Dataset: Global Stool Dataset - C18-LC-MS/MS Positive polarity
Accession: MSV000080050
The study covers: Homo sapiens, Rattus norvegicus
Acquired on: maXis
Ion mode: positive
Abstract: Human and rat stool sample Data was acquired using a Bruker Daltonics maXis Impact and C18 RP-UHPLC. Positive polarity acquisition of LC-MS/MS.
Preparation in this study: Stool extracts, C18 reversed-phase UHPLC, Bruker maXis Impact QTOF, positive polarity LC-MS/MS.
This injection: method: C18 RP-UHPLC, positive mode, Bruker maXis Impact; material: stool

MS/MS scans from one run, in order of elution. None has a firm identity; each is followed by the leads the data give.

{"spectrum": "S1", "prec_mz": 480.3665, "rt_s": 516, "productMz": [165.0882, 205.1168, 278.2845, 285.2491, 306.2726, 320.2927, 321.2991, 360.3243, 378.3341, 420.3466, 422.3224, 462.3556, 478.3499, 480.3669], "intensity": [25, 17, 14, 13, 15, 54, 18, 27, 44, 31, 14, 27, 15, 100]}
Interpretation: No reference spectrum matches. No confident formula. Neutral losses: H2O to 462.3556, C2H4O2 to 420.3466.

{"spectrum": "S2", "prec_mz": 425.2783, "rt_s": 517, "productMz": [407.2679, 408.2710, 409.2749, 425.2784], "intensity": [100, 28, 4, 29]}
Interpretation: C26H37N2O3+; most likely C26H36N2O3 as [M+H]+. No structure assigned.
Fragment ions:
425.2784 C26H37N2O3+ precursor
407.2679 C26H35N2O2+ loss of H2O

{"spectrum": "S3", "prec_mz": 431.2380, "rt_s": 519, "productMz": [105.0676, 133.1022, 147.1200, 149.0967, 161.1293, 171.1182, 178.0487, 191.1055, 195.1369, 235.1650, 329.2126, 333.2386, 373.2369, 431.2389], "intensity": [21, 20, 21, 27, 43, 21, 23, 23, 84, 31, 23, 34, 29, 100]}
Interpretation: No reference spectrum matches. No confident formula.

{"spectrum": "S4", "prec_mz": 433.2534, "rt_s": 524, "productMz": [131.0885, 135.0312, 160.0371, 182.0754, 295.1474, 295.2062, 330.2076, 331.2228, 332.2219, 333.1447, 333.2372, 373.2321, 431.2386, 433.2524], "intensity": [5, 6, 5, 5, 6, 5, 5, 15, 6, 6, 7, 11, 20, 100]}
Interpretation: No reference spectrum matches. No confident formula. Neutral losses: C2H4O2 to 373.2321.

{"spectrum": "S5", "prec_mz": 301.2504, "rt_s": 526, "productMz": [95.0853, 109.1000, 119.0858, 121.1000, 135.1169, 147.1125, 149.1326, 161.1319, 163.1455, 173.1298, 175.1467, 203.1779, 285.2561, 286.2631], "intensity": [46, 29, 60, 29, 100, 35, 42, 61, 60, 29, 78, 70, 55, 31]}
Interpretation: Tentative composition C21H33O+. This scan alone may not settle the call.
Fragment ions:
203.1779 C15H23+ loss of C6H10O
175.1467 C13H19+
161.1319 C12H17+
149.1326 C11H17+
135.1169 C10H15+
121.1000 C9H13+
119.0858 C9H11+
109.1000 C8H13+
95.0853 C7H11+

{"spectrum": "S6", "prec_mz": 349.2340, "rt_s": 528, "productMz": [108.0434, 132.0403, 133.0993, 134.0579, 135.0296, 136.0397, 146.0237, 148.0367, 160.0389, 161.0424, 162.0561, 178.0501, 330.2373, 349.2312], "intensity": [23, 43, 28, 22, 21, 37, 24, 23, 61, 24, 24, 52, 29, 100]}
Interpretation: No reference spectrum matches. No confident formula.

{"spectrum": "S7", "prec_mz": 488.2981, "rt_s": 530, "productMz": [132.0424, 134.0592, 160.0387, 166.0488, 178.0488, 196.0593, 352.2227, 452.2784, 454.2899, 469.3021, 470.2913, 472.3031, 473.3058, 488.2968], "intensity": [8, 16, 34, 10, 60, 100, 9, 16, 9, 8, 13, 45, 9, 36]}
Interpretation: Tentative composition C26H43NNaO6+. Another ion of the same compound would help confirm this.
Fragment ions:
488.2968 C26H43NNaO6+ precursor
352.2227 C21H31NNaO2+
196.0593 C9H10NO4+
178.0488 C9H8NO3+
166.0488 C8H8NO3+
160.0387 C9H6NO2+
134.0592 C8H8NO+
132.0424 C6H7NNaO+

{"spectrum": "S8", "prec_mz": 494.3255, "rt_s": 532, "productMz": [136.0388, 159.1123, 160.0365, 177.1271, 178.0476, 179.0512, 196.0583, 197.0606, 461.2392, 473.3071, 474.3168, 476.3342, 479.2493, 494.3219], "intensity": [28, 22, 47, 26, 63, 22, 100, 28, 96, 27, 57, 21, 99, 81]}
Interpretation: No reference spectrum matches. No confident formula. Neutral losses: HF to 474.3168.

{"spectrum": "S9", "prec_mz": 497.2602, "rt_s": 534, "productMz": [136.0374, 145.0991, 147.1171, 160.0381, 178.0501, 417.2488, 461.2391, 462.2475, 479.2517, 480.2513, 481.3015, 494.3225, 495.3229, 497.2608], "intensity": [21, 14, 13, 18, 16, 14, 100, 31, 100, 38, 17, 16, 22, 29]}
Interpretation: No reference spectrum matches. No confident formula. Neutral losses: 2 H2O to 461.2391. By mass alone: 147.1171 C11H15+.

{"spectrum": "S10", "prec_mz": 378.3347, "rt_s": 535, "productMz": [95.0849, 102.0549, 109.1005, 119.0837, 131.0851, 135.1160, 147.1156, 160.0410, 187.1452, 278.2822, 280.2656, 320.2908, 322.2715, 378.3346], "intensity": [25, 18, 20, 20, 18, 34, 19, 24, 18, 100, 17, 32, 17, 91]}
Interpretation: Tentative composition C24H44NO2+.

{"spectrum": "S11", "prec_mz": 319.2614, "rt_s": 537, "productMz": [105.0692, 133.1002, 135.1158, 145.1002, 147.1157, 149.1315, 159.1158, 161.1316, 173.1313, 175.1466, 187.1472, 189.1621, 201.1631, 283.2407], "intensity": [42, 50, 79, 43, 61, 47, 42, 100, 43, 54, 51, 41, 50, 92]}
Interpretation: Tentatively 3alpha-hydroxy-5alpha-pregnan-20-one, CC(=O)C1CCC2C3CCC4CC(O)CCC4(C)C3CCC12C or a related isomer (C21H34O2, [M+H]+). Class: Steroids and steroid derivatives.
Possible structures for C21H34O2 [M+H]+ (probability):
3alpha-hydroxy-5alpha-pregnan-20-one, CC(=O)C1CCC2C3CCC4CC(O)CCC4(C)C3CCC12C: 32%
CC(=O)C1CCC2C3CCC4CC(C)(O)CCC4C3CCC12C: 6%
CC(=O)C1CCC2C3CCC4(C)CC(O)CCC4C3CCC12C: 4%
CC=C1CCC2C3CCC4CC(O)CCC4(C)C3C(O)CC12C: 3%
not listed: 55%
Fragment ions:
283.2407 C21H31+ loss of 2 H2O
201.1631 C15H21+
189.1621 C14H21+
187.1472 C14H19+
175.1466 C13H19+
173.1313 C13H17+
161.1316 C12H17+
159.1158 C12H15+
149.1315 C11H17+
147.1157 C11H15+
145.1002 C11H13+
135.1158 C10H15+
133.1002 C10H13+
105.0692 C8H9+

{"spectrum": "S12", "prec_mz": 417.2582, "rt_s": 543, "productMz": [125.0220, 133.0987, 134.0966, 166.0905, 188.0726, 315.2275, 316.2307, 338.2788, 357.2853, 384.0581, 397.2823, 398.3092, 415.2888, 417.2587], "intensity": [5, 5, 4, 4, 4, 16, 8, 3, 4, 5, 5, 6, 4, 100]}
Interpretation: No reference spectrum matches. No confident formula. By mass alone: 134.0966 C9H12N+.

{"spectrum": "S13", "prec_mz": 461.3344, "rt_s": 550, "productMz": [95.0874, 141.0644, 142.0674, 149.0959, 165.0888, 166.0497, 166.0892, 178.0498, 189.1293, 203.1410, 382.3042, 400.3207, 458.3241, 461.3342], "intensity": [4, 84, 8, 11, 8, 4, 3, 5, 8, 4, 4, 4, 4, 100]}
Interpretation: Tentative composition C27H45N2O4+. This scan alone may not settle the call.
Fragment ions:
461.3342 C27H45N2O4+ precursor
400.3207 C26H42NO2+ loss of CH3NO2
203.1410 C14H19O+
178.0498 C9H8NO3+
166.0497 C8H8NO3+
149.0959 C10H13O+
141.0644 C6H9N2O2+

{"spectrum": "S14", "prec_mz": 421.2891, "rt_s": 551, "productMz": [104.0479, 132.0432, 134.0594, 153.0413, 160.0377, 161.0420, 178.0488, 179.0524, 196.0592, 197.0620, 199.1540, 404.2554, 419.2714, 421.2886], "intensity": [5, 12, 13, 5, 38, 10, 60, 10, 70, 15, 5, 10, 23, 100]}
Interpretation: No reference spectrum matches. No confident formula.

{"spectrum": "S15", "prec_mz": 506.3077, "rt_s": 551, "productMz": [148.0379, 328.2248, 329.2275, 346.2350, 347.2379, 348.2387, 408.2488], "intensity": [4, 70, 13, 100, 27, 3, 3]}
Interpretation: Tentative composition C28H44NO7+.
Fragment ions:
346.2350 C21H32NO3+
328.2248 C21H30NO2+
148.0379 C8H6NO2+
